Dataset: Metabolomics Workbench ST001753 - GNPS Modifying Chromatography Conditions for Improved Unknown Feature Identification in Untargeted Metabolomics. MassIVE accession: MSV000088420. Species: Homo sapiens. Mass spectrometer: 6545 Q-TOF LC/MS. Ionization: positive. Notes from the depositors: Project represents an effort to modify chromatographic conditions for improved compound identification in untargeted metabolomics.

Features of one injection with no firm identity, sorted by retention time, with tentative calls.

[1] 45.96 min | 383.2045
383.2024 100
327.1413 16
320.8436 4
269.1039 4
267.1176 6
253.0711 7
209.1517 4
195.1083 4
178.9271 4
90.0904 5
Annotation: Neutral losses: C4H8 to 327.1413. [M+Na]+ of C18H32O7; best candidate, uncertain: Tributyl citrate, CCCCOC(=O)CC(O)(CC(=O)OCCCC)C(=O)OCCCC.

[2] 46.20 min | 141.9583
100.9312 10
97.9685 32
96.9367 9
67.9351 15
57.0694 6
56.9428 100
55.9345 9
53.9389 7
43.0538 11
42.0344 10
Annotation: Likely inorganic or metal-containing ion. Confidence 0.80.

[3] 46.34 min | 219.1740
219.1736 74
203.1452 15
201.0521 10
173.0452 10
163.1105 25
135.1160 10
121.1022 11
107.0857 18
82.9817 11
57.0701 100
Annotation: Neutral losses: C4H8 to 163.1105. Composition C15H23O+; not identified further. A better scan would help confirm this. Confidence 0.98.
Chance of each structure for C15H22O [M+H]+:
C=C1C=C(C(C)(C)C)C(=O)C(C(C)(C)C)=C1, p=0.16
3,5-Di-tert-butylbenzaldehyde, CC(C)(C)c1cc(C=O)cc(C(C)(C)C)c1, p=0.04
other, p=0.80

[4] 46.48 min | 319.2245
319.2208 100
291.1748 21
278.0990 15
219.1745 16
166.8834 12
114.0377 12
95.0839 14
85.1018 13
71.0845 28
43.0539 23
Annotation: By mass alone: 85.1018 C6H13+, 71.0845 C5H11+, 43.0539 C3H7+.

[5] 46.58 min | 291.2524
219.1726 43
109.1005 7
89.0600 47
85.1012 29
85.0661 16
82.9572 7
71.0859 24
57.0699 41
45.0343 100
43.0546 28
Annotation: Tentative composition C16H35O4+. This spectrum alone may not be enough to confirm it. Confidence 0.66.
Chance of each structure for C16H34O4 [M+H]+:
2-[2-(2-decoxyethoxy)ethoxy]ethanol, CCCCCCCCCCOCCOCCOCCO, p=0.16
other, p=0.84

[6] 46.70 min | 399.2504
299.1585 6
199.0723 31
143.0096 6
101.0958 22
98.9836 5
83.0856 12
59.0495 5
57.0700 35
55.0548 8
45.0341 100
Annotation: Main product ions: 199.0723 C6H16O5P+, 57.0700 C4H9+, 45.0341 C2H5O+. Likely Tri(butoxyethyl)phosphate, CCCCOCCOP(=O)(OCCOCCCC)OCCOCCCC (C18H39O7P, [M+H]+). Confidence 0.86.
Chance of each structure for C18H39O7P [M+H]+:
Tri(butoxyethyl)phosphate, CCCCOCCOP(=O)(OCCOCCCC)OCCOCCCC, p=0.86
tris[2-(2-methylpropoxy)ethyl] phosphate, CC(C)COCCOP(=O)(OCCOCC(C)C)OCCOCC(C)C, p=0.05
other, p=0.09

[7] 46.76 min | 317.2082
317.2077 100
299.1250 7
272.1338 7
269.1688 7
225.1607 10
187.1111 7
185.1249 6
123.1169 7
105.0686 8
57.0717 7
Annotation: Tentative composition C18H30NaO3+.

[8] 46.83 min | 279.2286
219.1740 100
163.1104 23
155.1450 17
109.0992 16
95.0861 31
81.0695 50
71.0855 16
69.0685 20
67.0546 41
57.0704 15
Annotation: By mass alone: 71.0855 C5H11+, 67.0546 C5H7+, 57.0704 C4H9+.

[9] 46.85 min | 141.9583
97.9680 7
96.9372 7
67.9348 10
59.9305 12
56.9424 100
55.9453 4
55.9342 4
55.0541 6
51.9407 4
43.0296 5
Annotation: Likely inorganic or metal-containing ion. Confidence 0.80.

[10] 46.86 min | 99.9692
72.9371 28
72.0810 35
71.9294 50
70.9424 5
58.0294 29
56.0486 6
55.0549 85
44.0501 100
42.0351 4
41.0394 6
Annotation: Unassigned.

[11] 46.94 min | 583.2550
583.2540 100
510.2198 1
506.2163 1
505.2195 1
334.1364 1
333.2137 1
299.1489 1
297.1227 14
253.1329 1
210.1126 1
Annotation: Main product ions: 297.1227 C17H17N2O3+, 253.1329 C16H17N2O+. Tentative composition C33H35N4O6+. Confidence 0.54.

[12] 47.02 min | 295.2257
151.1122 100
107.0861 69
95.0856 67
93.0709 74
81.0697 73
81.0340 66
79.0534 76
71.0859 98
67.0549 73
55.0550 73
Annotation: Fragment formulas: 151.1122 C10H15O+, 79.0534 C6H7+, 71.0859 C5H11+. Tentatively the lipid FA 18:3;O (C18H30O3, [M+H]+). Confidence 0.57.

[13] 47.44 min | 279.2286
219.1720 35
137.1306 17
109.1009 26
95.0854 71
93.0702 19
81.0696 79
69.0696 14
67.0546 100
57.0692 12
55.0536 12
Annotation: Peaks explained: 109.1009 C8H13+, 95.0854 C7H11+, 81.0696 C6H9+, 67.0546 C5H7+. Tentative composition C18H31O2+. Confidence 0.80.

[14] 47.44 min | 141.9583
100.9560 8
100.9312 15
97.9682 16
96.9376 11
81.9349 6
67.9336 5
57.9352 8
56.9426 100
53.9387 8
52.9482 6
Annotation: Likely inorganic or metal-containing ion. Confidence 0.80.

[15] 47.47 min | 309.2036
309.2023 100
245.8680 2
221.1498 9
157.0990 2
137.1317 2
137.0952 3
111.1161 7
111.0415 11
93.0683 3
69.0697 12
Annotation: Assigned ions: 221.1498 C12H22NaO2+, 111.0415 C4H8NaO2+, 69.0697 C5H9+. Likely 2,2,4-Trimethyl-1,3-pentadienol diisobutyrate, CC(C)C(=O)OCC(C)(C)C(OC(=O)C(C)C)C(C)C (C16H30O4, [M+Na]+). Likely class: Carboxylic acids and derivatives. Confidence 0.81.
Chance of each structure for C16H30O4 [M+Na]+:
2,2,4-Trimethyl-1,3-pentadienol diisobutyrate, CC(C)C(=O)OCC(C)(C)C(OC(=O)C(C)C)C(C)C, p=0.81
(3-butanoyloxy-2,2,4-trimethylpentyl) butanoate, CCCC(=O)OCC(C)(C)C(OC(=O)CCC)C(C)C, p=0.05
2,4,4-trimethylpentane-1,3-diyl bis(2-methylpropanoate), CC(C)C(=O)OCC(C)C(OC(=O)C(C)C)C(C)(C)C, p=0.03
other, p=0.11
